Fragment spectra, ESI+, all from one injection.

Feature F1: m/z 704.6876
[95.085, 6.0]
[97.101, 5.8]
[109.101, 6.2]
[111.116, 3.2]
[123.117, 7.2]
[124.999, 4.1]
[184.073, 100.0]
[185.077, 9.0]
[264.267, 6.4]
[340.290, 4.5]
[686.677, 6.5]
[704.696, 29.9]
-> By mass alone: 123.117 C9H15+, 109.101 C8H13+, 97.101 C7H13+, 95.085 C7H11+. No formula scored well. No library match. RT 67.5 min.

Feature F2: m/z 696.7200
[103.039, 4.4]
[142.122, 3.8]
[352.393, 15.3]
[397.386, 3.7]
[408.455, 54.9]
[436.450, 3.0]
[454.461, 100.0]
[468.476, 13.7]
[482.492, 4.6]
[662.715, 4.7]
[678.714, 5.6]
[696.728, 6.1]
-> Candidate ion formulas, none certain: C45H94NO3+ 0.48. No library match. RT 67.5 min.

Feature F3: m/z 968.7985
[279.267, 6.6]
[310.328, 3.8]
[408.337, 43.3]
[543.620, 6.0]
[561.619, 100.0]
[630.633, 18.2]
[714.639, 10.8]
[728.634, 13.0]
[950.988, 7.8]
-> Likely the lipid PE 52:2 (C57H110NO8P, [M+H]+). This scan alone may not settle the call. Estimated probability 0.71. RT 67.7 min.
Peak formulas, by exact mass: 279.267 C19H35O+; 714.639 C46H84NO4+

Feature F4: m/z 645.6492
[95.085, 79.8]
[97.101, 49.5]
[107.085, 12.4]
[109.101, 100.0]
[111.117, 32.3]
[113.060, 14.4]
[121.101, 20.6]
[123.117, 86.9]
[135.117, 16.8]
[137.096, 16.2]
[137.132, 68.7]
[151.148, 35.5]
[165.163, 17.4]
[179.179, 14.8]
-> Tentative composition C44H85O2+. Estimated probability 0.64. RT 67.7 min.
Peak formulas, by exact mass: 95.085 C7H11+; 97.101 C7H13+; 107.085 C8H11+; 109.101 C8H13+; 111.117 C8H15+; 113.060 C6H9O2+; 121.101 C9H13+; 123.117 C9H15+; 135.117 C10H15+; 137.096 C9H13O+; 137.132 C10H17+; 151.148 C11H19+; 165.163 C12H21+; 179.179 C13H23+

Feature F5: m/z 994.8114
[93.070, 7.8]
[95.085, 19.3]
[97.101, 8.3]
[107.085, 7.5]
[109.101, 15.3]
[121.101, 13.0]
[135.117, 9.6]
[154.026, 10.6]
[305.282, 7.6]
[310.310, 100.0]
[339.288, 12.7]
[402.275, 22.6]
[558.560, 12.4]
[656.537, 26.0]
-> Ion C59H113NO8P+, likely [M+H]+ of C59H112NO8P; structure open. Estimated probability 0.77. RT 67.7 min.
Peak formulas, by exact mass: 93.070 C7H9+; 95.085 C7H11+; 97.101 C7H13+; 107.085 C8H11+; 109.101 C8H13+; 121.101 C9H13+; 135.117 C10H15+; 154.026 C3H9NO4P+; 305.282 C21H37O+; 310.310 C20H40NO+; 339.288 C21H39O3+; 402.275 C21H41NO4P+; 558.560 C38H72NO+; 656.537 C38H75NO5P+
Chance of each structure for C59H112NO8P [M+H]+: CCCCCCC=CCCCCCCCCCC(=O)OC(COC=CCCCCCCC=CCCCCCCCC)COP(=O)(O)OCCNC(=O)CCCCCCCCCCCCCCCCC, p=0.30; none of these, p=0.70

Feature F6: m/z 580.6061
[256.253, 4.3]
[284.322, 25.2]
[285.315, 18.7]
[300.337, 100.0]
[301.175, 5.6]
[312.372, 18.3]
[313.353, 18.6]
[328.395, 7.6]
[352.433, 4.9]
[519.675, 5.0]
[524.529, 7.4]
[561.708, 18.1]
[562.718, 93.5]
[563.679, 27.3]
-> Reads as inorganic or metal-containing ion. This scan alone may not settle the call. Estimated probability 0.63. RT 67.9 min.

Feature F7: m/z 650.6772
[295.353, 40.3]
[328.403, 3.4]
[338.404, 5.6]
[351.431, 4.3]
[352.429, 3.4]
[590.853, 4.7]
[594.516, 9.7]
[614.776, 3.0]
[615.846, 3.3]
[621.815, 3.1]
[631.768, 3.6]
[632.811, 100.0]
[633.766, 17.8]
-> Tentative composition C43H88NO2+. This scan alone may not settle the call. RT 68.0 min.

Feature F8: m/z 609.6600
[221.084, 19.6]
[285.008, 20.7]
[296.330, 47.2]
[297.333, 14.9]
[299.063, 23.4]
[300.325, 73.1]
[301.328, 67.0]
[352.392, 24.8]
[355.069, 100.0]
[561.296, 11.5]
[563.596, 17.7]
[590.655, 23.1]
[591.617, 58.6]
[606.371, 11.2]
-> Reads as inorganic or metal-containing ion. This scan alone may not settle the call. Estimated probability 0.76. RT 68.0 min.

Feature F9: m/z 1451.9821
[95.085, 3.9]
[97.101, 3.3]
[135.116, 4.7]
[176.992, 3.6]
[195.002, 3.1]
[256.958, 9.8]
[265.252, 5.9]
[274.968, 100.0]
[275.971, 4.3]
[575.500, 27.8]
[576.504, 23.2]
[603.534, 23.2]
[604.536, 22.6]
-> Ion C79H146NaO17P2+, likely [M+Na]+ of C79H146O17P2; structure open. Class: Glycerophospholipids. Estimated probability 0.76. RT 68.1 min.
Peak formulas, by exact mass: 135.116 C10H15+; 256.958 C3H8NaO8P2+; 265.252 C18H33O+; 274.968 C3H10NaO9P2+

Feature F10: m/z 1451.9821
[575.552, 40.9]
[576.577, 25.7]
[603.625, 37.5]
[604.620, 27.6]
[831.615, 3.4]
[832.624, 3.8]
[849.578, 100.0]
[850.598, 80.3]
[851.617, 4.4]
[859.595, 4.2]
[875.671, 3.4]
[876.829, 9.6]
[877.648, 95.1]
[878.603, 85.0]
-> Tentative composition C79H146NaO17P2+. This scan alone may not settle the call. Some main peaks are unassigned, so the spectrum may be mixed. RT 68.1 min.

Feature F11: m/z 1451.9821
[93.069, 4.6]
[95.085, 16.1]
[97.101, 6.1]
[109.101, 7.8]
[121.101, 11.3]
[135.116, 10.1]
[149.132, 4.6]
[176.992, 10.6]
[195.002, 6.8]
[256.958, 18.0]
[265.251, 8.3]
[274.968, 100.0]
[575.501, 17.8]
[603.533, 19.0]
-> Ion C79H146NaO17P2+, likely [M+Na]+ of C79H146O17P2; structure open. Class: Glycerophospholipids. Estimated probability 0.77. RT 68.1 min.
Peak formulas, by exact mass: 93.069 C7H9+; 95.085 C7H11+; 97.101 C7H13+; 109.101 C8H13+; 121.101 C9H13+; 135.116 C10H15+; 149.132 C11H17+; 176.992 C3H7NaO5P+; 195.002 C3H9NaO6P+; 256.958 C3H8NaO8P2+; 274.968 C3H10NaO9P2+

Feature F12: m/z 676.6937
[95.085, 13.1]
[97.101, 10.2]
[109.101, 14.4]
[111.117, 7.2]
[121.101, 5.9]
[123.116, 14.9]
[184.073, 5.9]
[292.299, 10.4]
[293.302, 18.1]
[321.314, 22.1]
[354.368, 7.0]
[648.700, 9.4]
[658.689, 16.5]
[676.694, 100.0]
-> Losses from the precursor: CO to 648.700. By mass alone: 123.116 C9H15+, 121.101 C9H13+, 111.117 C8H15+, 109.101 C8H13+, 97.101 C7H13+, 95.085 C7H11+. No formula scored well. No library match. RT 68.1 min.

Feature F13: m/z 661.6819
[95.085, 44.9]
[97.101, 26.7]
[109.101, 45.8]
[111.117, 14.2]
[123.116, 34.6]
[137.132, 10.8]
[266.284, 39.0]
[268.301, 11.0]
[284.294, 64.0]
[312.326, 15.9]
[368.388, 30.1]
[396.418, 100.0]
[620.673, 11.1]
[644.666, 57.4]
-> By mass alone: 137.132 C10H17+, 123.116 C9H15+, 111.117 C8H15+, 109.101 C8H13+, 97.101 C7H13+, 95.085 C7H11+. No formula scored well. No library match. RT 68.1 min.

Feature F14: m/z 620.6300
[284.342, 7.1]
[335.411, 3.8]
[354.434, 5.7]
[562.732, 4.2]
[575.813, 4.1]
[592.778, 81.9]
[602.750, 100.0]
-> Reads as inorganic or metal-containing ion. This scan alone may not settle the call. Estimated probability 0.68. RT 68.1 min.

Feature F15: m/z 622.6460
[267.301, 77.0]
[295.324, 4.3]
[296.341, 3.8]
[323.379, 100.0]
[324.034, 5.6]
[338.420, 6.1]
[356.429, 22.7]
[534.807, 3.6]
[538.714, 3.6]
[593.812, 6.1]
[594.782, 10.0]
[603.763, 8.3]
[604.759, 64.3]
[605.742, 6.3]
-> Tentative composition C41H84NO2+. This scan alone may not settle the call. Some main peaks are unassigned, so the spectrum may be mixed. RT 68.2 min.

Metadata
Organism: Homo sapiens
Instrument: LTQ Orbitrap Velos
Material: primary human airway epithelial cells
Treatment: mock infection
Time: 36 h
Method: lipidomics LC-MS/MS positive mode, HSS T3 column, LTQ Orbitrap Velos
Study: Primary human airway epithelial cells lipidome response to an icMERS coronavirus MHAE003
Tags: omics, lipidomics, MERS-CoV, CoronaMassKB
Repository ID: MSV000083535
